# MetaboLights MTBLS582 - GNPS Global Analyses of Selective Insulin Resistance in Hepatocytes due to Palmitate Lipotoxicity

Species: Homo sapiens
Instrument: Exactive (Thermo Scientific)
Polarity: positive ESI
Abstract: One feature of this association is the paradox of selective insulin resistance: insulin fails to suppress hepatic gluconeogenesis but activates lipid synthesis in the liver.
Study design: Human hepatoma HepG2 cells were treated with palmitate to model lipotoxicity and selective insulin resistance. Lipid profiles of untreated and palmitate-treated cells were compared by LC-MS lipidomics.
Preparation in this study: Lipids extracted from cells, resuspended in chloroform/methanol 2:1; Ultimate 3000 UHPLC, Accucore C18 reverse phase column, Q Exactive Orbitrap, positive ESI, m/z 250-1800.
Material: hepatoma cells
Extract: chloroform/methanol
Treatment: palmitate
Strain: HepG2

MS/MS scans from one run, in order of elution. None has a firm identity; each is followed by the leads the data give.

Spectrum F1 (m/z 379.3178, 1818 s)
strong (>30%): 379.3183 [C22H44NaO3+ precursor]
medium (5-30%): 89.0603 133.0859 85.1019 [C6H13+]
weak (<5%): 92.1108 177.1116 107.9673 90.9775 332.3809 145.1754
Identity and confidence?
Ion formula probably C22H44NaO3+.

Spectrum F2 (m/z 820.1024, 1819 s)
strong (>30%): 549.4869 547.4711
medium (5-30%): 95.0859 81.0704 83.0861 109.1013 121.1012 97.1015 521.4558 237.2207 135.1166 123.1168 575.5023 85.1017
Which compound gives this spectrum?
Fragments with one fitting formula: 123.1168 C9H15+, 121.1012 C9H13+, 109.1013 C8H13+, 97.1015 C7H13+, 95.0859 C7H11+, 85.1017 C6H13+, 83.0861 C6H11+, 81.0704 C6H9+. No confident formula. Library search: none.

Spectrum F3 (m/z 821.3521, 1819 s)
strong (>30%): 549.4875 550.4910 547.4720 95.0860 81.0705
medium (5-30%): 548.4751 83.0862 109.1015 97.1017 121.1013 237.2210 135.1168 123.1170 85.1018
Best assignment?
Fragments with one fitting formula: 135.1168 C10H15+, 123.1170 C9H15+, 121.1013 C9H13+, 109.1015 C8H13+, 97.1017 C7H13+, 95.0860 C7H11+, 85.1018 C6H13+, 83.0862 C6H11+, 81.0705 C6H9+. No confident formula. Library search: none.

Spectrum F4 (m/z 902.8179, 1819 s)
strong (>30%): 100.1125
medium (5-30%): 83.0862 [C6H11+]
weak (<5%): 646.4874 648.5058
Annotation?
Ion formula probably C57H108NO6+.

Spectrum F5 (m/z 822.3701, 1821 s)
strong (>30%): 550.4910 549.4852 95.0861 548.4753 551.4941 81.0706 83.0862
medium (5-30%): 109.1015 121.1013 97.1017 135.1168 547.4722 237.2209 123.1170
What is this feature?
Fragments with one fitting formula: 135.1168 C10H15+, 123.1170 C9H15+, 121.1013 C9H13+, 109.1015 C8H13+, 97.1017 C7H13+, 95.0861 C7H11+, 83.0862 C6H11+, 81.0706 C6H9+. No confident formula. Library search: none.

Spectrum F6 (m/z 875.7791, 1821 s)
strong (>30%): 619.4695 621.4856 [C36H65N2O6+] 81.0707 [C6H9+] 571.4692 [C32H63N2O6+] 95.0861 [C7H11+] 195.0361 116.9684 549.4884 [C35H65O4+] 645.6265 381.3840 109.1014 [C8H13+] 83.0863 [C6H11+] 121.1012 [C9H13+] 93.0705 [C7H9+]
Which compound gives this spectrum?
Ion formula probably C54H103N2O6+. This ion alone may not settle the call.

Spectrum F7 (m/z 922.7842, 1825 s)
strong (>30%): 549.4874 95.0861 [C7H11+] 81.0706 [C6H9+] 91.0548 [C7H7+] 121.1014 [C9H13+] 131.0857 [C10H11+] 109.1015 [C8H13+] 93.0704 [C7H9+] 135.1168 [C10H15+] 651.5309 83.0863 [C6H11+] 79.0550 [C6H7+] 105.0702 [C8H9+] 117.0701 [C9H9+]
Identity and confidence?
The ion is C59H104NO6+. Likely class: Glycerolipids.

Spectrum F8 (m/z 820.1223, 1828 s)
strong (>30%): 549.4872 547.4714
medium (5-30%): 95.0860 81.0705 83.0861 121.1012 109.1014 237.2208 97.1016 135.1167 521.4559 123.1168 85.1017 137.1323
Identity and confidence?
Fragments with one fitting formula: 123.1168 C9H15+, 121.1012 C9H13+, 109.1014 C8H13+, 97.1016 C7H13+, 95.0860 C7H11+, 85.1017 C6H13+, 83.0861 C6H11+, 81.0705 C6H9+. No confident formula. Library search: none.

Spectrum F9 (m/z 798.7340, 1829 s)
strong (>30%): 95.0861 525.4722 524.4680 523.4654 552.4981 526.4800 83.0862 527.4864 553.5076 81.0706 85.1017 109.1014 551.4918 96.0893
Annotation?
Fragments with one fitting formula: 109.1014 C8H13+, 95.0861 C7H11+, 85.1017 C6H13+, 83.0862 C6H11+, 81.0706 C6H9+. No confident formula. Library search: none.

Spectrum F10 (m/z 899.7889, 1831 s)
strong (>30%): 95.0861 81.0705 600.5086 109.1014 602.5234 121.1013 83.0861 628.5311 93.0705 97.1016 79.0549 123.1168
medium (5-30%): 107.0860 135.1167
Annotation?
The ion is C57H104NO6+. Likely class: Glycerolipids. What was isolated is the M+1 isotope of that ion.

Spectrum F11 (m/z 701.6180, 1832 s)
strong (>30%): 384.3255 401.3524
medium (5-30%): 105.0703 [C8H9+] 131.0856 [C10H11+] 355.2994 117.0702 [C9H9+] 665.5974 145.1010 [C11H13+]
weak (<5%): 143.0161 367.2995 201.1639 122.0967
What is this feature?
Ion formula probably C44H81N2O4+.
Possible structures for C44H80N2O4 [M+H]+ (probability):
- CCCCCCC(O)CCCCCCCCCCC(=O)NCc1cccc(CNC(=O)CCCCCCCCCCC(O)CCCCCC)c1, p=0.42
- other, p=0.58

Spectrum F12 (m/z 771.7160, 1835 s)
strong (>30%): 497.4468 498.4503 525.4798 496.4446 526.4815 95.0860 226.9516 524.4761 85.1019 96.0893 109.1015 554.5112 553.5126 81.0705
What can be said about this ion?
Fragments with one fitting formula: 109.1015 C8H13+, 95.0860 C7H11+, 85.1019 C6H13+, 81.0705 C6H9+. No confident formula. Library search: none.

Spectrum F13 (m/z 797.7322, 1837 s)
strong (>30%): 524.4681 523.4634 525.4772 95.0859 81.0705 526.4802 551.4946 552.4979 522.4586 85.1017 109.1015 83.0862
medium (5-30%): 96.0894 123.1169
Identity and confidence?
Fragments with one fitting formula: 123.1169 C9H15+, 109.1015 C8H13+, 95.0859 C7H11+, 85.1017 C6H13+, 83.0862 C6H11+, 81.0705 C6H9+. No confident formula. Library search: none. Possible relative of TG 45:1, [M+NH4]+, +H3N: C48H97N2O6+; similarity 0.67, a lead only.

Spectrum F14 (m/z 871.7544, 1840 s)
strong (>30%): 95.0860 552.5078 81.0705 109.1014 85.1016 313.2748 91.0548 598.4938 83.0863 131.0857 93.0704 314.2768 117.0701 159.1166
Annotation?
Fragments with one fitting formula: 131.0857 C10H11+, 117.0701 C9H9+, 109.1014 C8H13+, 95.0860 C7H11+, 93.0704 C7H9+, 91.0548 C7H7+, 85.1016 C6H13+, 83.0863 C6H11+, 81.0705 C6H9+. Often a marker: 91.0548 (benzyl or tropylium); isomers are possible. No confident formula. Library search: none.

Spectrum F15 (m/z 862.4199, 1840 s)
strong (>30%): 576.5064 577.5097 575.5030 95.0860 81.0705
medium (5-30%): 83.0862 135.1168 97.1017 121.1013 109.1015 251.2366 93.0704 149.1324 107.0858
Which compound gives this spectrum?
Fragments with one fitting formula: 135.1168 C10H15+, 121.1013 C9H13+, 109.1015 C8H13+, 107.0858 C8H11+, 97.1017 C7H13+, 95.0860 C7H11+, 93.0704 C7H9+, 83.0862 C6H11+, 81.0705 C6H9+. No confident formula. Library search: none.

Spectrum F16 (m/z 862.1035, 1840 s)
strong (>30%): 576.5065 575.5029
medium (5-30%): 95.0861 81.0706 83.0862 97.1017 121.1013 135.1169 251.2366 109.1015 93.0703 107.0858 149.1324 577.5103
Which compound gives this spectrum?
Fragments with one fitting formula: 135.1169 C10H15+, 121.1013 C9H13+, 109.1015 C8H13+, 107.0858 C8H11+, 97.1017 C7H13+, 95.0861 C7H11+, 93.0703 C7H9+, 83.0862 C6H11+, 81.0706 C6H9+. No confident formula. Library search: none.

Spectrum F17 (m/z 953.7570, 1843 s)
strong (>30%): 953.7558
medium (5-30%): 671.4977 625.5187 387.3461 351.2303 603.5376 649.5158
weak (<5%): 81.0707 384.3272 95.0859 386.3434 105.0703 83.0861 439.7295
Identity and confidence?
The ion is C61H102NaO6+.

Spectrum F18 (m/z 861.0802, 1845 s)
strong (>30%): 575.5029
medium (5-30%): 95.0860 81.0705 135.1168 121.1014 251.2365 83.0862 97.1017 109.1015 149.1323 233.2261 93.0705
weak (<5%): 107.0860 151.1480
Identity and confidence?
Fragments with one fitting formula: 135.1168 C10H15+, 121.1014 C9H13+, 109.1015 C8H13+, 97.1017 C7H13+, 95.0860 C7H11+, 93.0705 C7H9+, 83.0862 C6H11+, 81.0705 C6H9+. No confident formula. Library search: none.

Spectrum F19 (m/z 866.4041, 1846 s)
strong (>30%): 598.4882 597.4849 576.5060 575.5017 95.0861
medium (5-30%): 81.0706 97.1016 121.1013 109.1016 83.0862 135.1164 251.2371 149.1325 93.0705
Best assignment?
Fragments with one fitting formula: 149.1325 C11H17+, 121.1013 C9H13+, 109.1016 C8H13+, 97.1016 C7H13+, 95.0861 C7H11+, 93.0705 C7H9+, 83.0862 C6H11+, 81.0706 C6H9+. No confident formula. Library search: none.

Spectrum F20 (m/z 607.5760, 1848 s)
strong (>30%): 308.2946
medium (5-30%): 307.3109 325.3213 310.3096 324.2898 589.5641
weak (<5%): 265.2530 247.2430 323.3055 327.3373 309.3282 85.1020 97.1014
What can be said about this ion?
Ion C38H75N2O3+, likely [M+H]+ of C38H74N2O3; structure open.

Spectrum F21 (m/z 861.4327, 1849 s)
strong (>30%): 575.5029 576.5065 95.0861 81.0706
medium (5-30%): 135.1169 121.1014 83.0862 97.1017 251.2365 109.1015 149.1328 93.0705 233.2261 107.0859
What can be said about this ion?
Fragments with one fitting formula: 149.1328 C11H17+, 135.1169 C10H15+, 121.1014 C9H13+, 109.1015 C8H13+, 107.0859 C8H11+, 97.1017 C7H13+, 95.0861 C7H11+, 93.0705 C7H9+, 83.0862 C6H11+, 81.0706 C6H9+. No confident formula. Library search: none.

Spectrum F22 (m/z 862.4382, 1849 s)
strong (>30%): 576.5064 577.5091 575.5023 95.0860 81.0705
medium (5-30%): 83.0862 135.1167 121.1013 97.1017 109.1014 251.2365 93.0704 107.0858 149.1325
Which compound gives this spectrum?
Fragments with one fitting formula: 121.1013 C9H13+, 109.1014 C8H13+, 107.0858 C8H11+, 97.1017 C7H13+, 95.0860 C7H11+, 93.0704 C7H9+, 83.0862 C6H11+, 81.0705 C6H9+. No confident formula. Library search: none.

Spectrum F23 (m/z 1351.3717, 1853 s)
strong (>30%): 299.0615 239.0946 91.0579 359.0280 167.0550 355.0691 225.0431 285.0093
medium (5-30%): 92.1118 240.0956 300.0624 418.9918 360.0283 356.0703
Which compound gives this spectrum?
Likely siloxane background ion.

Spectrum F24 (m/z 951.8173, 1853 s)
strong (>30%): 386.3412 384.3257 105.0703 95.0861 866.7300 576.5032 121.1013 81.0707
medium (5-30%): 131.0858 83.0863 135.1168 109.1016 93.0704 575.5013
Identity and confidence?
Fragments with one fitting formula: 135.1168 C10H15+, 131.0858 C10H11+, 121.1013 C9H13+, 109.1016 C8H13+, 105.0703 C8H9+, 95.0861 C7H11+, 93.0704 C7H9+, 83.0863 C6H11+, 81.0707 C6H9+. No confident formula. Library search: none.

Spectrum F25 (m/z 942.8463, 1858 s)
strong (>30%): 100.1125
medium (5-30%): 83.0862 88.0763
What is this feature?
Fragments with one fitting formula: 100.1125 C6H14N+, 88.0763 C4H10NO+, 83.0862 C6H11+. No confident formula. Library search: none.

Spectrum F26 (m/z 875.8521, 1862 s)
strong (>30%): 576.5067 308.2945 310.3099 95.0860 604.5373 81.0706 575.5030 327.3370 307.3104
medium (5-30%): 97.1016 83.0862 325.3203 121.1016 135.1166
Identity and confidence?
Fragments with one fitting formula: 121.1016 C9H13+, 97.1016 C7H13+, 95.0860 C7H11+, 83.0862 C6H11+, 81.0706 C6H9+. No confident formula. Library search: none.

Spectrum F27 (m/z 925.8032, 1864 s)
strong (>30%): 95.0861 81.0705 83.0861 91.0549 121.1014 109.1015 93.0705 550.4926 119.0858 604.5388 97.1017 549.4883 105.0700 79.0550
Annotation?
Ion formula probably C59H106NO6+.

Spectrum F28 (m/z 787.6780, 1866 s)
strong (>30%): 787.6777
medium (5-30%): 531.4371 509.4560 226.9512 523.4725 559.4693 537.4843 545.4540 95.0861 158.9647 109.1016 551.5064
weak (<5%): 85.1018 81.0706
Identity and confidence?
The ion is C48H92NaO6+.

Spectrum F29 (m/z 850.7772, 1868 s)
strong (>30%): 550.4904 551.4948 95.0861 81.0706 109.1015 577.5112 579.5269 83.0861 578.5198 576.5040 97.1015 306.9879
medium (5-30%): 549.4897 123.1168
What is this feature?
Ion formula probably C53H102NO6+. What was isolated is the M+2 isotope of that ion.
